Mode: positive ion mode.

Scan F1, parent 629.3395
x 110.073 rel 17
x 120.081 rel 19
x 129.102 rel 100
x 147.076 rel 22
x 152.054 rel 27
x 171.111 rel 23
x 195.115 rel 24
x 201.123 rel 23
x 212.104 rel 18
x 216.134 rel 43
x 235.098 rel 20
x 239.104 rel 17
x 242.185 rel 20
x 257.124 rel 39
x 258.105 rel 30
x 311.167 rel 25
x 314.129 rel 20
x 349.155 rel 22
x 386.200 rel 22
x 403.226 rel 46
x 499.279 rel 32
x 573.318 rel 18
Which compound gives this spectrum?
Not annotated. Retention time: 3.2 min.

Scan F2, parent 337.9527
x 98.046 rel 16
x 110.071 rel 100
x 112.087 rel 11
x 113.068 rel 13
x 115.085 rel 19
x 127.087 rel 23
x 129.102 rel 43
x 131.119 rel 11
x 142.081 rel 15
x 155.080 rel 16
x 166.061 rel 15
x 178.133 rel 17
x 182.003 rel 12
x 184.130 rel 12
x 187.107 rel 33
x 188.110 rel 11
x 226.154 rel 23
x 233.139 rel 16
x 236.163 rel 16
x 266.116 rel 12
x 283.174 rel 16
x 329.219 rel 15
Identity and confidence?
By mass alone: 131.119 C6H15N2O+, 127.087 C6H11N2O+. Retention time: 3.2 min.

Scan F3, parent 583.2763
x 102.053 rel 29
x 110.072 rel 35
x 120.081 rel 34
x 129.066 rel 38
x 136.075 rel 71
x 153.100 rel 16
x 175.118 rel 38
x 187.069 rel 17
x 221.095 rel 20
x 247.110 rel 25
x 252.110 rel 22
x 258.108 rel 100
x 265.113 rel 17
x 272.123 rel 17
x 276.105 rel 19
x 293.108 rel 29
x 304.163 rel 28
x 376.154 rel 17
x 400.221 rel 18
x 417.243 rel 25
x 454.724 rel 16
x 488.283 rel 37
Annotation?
By mass alone: 102.053 C4H8NO2+. Retention time: 3.2 min.

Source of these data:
Sample origin: Homo sapiens
Mass spectrometer: maXis
Sample: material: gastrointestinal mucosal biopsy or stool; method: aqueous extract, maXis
Project: Human dataset
Tags: Human, Gastrointestinal tract
